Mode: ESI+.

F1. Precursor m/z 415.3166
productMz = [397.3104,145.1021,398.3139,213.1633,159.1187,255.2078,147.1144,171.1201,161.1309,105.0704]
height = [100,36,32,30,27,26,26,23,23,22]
Likely trihydroxycholestanoic acid, CC(CCCC(C)C1CCC2C3C(O)CC4CC(O)CCC4(C)C3CC(O)C12C)C(=O)O or a close isomer (C27H46O5, [M+H-2H2O]+). Likely class: Steroids and steroid derivatives. Estimated probability 0.82. Eluted at 345 s.
Ranked candidates for C27H46O5 [M+H-2H2O]+: trihydroxycholestanoic acid, CC(CCCC(C)C1CCC2C3C(O)CC4CC(O)CCC4(C)C3CC(O)C12C)C(=O)O (21%); CC(CCCC(C)C1CC(O)C2C3C(O)CC4CC(O)CCC4(C)C3CCC12C)C(=O)O (6%); CCC1C(O)C2C(CC(O)C3(C)C(C(C)CC(C)C(=O)O)CCC23)C2(C)CCC(O)CC12 (4%); other (69%)

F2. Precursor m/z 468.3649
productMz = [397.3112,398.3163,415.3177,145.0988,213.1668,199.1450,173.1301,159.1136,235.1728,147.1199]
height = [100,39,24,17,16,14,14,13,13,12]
C27H50NO5+; most likely C27H46O5 as [M+NH4]+. No structure assigned. Estimated probability 0.78. Eluted at 346 s.
Ranked candidates for C27H46O5 [M+NH4]+: CCCC1C(O)C2C(CC(O)C3(C)C(C(C)CCC(=O)O)CCC23)C2(C)CCC(O)CC12 (4%); trihydroxycholestanoic acid, CC(CCCC(C)C1CCC2C3C(O)CC4CC(O)CCC4(C)C3CC(O)C12C)C(=O)O (3%); 1beta,3alpha,7alpha-trihydroxy-5beta-cholestan-26-oic acid, CC(CCCC(C)C1CCC2C3C(O)CC4CC(O)CC(O)C4(C)C3CCC12C)C(=O)O (3%); other (90%)

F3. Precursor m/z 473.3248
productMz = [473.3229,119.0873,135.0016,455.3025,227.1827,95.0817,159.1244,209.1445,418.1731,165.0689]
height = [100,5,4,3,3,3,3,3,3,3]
Best ion formula, uncertain: C27H46NaO5+. This scan alone may not settle the call. Eluted at 347 s.

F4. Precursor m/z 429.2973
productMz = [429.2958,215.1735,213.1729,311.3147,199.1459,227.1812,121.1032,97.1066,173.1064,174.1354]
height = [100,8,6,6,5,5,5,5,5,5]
Best ion formula, uncertain: C27H41O4+. This scan alone may not settle the call. Eluted at 390 s.

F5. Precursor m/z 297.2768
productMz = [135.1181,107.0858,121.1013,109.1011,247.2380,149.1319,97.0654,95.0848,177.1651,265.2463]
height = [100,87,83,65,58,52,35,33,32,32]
A weak lead: FA 18:1 methyl ester, C19H36O2, [M+H]+. Estimated probability 0.55. Eluted at 440 s.

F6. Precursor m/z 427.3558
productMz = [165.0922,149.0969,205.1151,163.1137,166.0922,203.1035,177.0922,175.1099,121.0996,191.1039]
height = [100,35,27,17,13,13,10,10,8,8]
C29H47O2+; most likely C29H46O2 as [M+H]+. No structure assigned. Estimated probability 0.79. Eluted at 452 s.
Ranked candidates for C29H46O2 [M+H]+: CC(C)=CCCC(C)=CCCC(C)CCCC1(C)CCc2c(C)c(O)c(C)c(C)c2O1 (13%); Cc1c(C)c2c(c(C)c1O)CCC(C)(CCCC(C)CC=CC(C)C=CCC(C)C)O2 (3%); other (84%)

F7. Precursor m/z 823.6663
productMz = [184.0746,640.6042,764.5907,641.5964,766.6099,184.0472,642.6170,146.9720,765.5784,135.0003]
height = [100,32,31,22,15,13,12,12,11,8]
Neutral losses: C3H9N to 764.5907. C48H92N2O6P+; most likely C48H91N2O6P as [M+H]+. No structure assigned. This scan alone may not settle the call. Estimated probability 0.90. Eluted at 469 s.

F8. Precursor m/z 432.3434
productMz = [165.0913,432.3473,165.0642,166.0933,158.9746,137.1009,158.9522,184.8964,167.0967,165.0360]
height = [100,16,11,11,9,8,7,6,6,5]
Best ion formula, uncertain: C27H46NO3+. This scan alone may not settle the call. Estimated probability 0.80. Eluted at 488 s.

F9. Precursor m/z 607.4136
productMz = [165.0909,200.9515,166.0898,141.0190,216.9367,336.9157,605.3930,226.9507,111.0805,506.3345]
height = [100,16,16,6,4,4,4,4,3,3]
C35H59O8+; most likely C35H58O8 as [M+H]+. No structure assigned. This scan alone may not settle the call. Estimated probability 0.75. Eluted at 491 s.
Ranked candidates for C35H58O8 [M+H]+: Cc1c(C)c2c(c(C)c1OC1OC(C(=O)O)C(O)C(O)C1O)CCC(C)(CCCC(C)CCCC(C)CCCC(C)C)O2 (in silico) (14%); other (86%)

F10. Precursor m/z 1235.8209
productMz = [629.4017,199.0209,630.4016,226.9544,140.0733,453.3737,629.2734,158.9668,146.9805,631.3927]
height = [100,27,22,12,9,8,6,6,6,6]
The ion is C70H116NaO16+. This ion alone may not settle the call. Much of the strong signal is not assigned to this ion. Eluted at 492 s.

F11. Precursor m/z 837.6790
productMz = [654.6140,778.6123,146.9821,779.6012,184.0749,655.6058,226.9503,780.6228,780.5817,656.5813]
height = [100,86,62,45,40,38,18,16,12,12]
Neutral losses: C3H9N to 778.6123. C47H95N2NaO6P+; most likely C47H95N2O6P as [M+Na]+. No structure assigned. Estimated probability 0.78. Eluted at 494 s.

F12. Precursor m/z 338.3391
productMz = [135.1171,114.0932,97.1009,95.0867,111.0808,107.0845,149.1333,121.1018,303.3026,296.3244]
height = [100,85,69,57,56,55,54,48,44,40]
Neutral losses: H2O + NH3 to 303.3026. Fragments with one fitting formula: 135.1171 C10H15+, 121.1018 C9H13+, 97.1009 C7H13+, 95.0867 C7H11+. No confident formula. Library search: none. Eluted at 498 s.

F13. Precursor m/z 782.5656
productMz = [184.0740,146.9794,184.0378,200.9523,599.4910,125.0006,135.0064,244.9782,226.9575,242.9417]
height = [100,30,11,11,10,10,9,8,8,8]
Best ion formula, uncertain: C44H81NO8P+. Likely class: Glycerophospholipids. Estimated probability 0.67. Eluted at 508 s.

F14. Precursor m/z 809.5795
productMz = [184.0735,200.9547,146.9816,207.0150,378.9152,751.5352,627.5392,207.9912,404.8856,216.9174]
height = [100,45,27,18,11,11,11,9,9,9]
C45H82N2O8P+; most likely C45H78NO8P as [M+NH4]+. No structure assigned. Estimated probability 0.76. Eluted at 513 s.

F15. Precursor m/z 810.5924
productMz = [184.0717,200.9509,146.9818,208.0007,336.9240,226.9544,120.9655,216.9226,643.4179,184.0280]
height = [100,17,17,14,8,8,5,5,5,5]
A weak lead: PC 38:4, C46H84NO8P, [M+H]+. Estimated probability 0.66. Eluted at 517 s.

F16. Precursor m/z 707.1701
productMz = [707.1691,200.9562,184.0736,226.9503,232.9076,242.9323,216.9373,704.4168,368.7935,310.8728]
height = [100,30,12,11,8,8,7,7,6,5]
Reads as siloxane background ion. This scan alone may not settle the call. Estimated probability 0.93. Eluted at 517 s.

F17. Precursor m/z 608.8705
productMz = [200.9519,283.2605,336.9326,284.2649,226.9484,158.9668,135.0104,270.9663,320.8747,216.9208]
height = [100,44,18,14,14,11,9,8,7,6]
Reads as inorganic or metal-containing ion. Estimated probability 0.80. Eluted at 523 s.

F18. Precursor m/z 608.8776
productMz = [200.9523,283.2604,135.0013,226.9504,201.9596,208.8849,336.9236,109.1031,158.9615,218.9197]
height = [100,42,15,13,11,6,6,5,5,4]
Reads as inorganic or metal-containing ion. Estimated probability 0.80. Eluted at 525 s.

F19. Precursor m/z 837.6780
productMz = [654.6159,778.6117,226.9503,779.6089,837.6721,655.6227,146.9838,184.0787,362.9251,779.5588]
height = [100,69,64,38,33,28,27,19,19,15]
Neutral losses: C3H9N to 778.6117. Likely the lipid SM 42:1;O2 (C47H95N2O6P, [M+Na]+). Estimated probability 0.76. Eluted at 527 s.

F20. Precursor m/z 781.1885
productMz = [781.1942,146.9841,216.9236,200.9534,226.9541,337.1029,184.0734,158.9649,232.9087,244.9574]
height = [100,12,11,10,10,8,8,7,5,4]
Reads as siloxane background ion. This scan alone may not settle the call. Estimated probability 0.93. Eluted at 539 s.

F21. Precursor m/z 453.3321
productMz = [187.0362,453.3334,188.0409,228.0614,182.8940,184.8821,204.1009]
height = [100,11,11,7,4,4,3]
Best ion formula, uncertain: C28H46NaO3+. Estimated probability 0.58. Eluted at 540 s.
Ranked candidates for C28H46O3 [M+Na]+: Cc1c(O)cc2c(c1C=O)OC(C)(CCCC(C)CCCC(C)CCCC(C)C)CC2 (11%); Cc1cc(O)c(C=O)c2c1OC(C)(CCCC(C)CCCC(C)CCCC(C)C)CC2 (10%); CC(=O)c1c(O)ccc2c1OC(C)(CCCC(C)CCCC(C)CCCC(C)C)CC2 (6%); CC(=O)c1cc2c(cc1O)OC(C)(CCCC(C)CCCC(C)CCCC(C)C)CC2 (4%); other (69%)

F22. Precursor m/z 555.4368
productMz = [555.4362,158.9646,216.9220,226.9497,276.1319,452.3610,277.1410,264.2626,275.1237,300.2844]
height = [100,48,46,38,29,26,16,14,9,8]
Best ion formula, uncertain: C34H60NaO4+. This ion alone may not settle the call. Eluted at 544 s.

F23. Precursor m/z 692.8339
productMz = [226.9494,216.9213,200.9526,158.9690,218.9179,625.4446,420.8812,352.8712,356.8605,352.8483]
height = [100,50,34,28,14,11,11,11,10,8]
Reads as inorganic or metal-containing ion. Estimated probability 0.80. Eluted at 546 s.

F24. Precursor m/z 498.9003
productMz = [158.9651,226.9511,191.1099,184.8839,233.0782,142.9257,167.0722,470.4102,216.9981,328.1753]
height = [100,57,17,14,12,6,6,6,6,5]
Reads as inorganic or metal-containing ion. This scan alone may not settle the call. Estimated probability 0.78. Eluted at 552 s.

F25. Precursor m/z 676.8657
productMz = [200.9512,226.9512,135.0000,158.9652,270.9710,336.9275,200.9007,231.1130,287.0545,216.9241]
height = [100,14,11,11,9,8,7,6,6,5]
Reads as inorganic or metal-containing ion. Estimated probability 0.80. Eluted at 553 s.

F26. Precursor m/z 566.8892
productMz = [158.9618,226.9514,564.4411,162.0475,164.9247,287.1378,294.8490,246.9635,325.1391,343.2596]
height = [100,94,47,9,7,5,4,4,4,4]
Reads as inorganic or metal-containing ion. Estimated probability 0.80. Eluted at 560 s.

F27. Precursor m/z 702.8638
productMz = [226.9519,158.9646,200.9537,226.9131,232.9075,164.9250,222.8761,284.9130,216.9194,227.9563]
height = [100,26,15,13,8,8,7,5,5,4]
Reads as salt cluster ion (C10O10F15Na6+). Estimated probability 0.87. Eluted at 561 s.

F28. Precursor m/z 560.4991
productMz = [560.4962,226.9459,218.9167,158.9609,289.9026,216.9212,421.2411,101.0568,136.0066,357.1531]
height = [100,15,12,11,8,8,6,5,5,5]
Reads as inorganic or metal-containing ion. This scan alone may not settle the call. Estimated probability 0.78. Eluted at 564 s.

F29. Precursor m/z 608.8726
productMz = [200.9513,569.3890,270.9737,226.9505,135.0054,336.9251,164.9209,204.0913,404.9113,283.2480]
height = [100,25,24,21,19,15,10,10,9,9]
Reads as inorganic or metal-containing ion. Estimated probability 0.80. Eluted at 565 s.

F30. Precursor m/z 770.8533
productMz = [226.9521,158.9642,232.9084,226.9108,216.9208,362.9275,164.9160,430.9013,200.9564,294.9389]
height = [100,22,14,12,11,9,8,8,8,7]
Reads as salt cluster ion (C11H7O18F6Na10+). This scan alone may not settle the call. Estimated probability 0.88. Eluted at 569 s.

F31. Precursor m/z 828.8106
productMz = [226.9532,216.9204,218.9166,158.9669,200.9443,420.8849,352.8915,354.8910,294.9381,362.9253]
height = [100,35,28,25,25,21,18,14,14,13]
Reads as salt cluster ion (C11H11O22ClNa13+). This scan alone may not settle the call. Estimated probability 0.80. Eluted at 570 s.

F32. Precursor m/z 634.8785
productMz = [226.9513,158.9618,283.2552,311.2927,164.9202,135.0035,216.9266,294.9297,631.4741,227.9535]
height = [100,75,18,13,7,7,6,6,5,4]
Reads as inorganic or metal-containing ion. Estimated probability 0.80. Eluted at 574 s.

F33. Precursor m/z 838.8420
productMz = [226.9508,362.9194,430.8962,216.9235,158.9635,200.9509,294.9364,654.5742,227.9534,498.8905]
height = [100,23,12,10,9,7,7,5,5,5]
Reads as salt cluster ion (C12H8O20F6Na11+). This scan alone may not settle the call. Estimated probability 0.88. Eluted at 574 s.

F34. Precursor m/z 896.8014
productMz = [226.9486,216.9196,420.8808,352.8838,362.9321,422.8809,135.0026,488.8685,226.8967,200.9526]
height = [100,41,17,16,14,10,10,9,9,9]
Reads as salt cluster ion (C12H12O24ClNa14+). This scan alone may not settle the call. Estimated probability 0.81. Eluted at 574 s.

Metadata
Source given for the study: animalia
Mass spectrometer: maXis
Preparation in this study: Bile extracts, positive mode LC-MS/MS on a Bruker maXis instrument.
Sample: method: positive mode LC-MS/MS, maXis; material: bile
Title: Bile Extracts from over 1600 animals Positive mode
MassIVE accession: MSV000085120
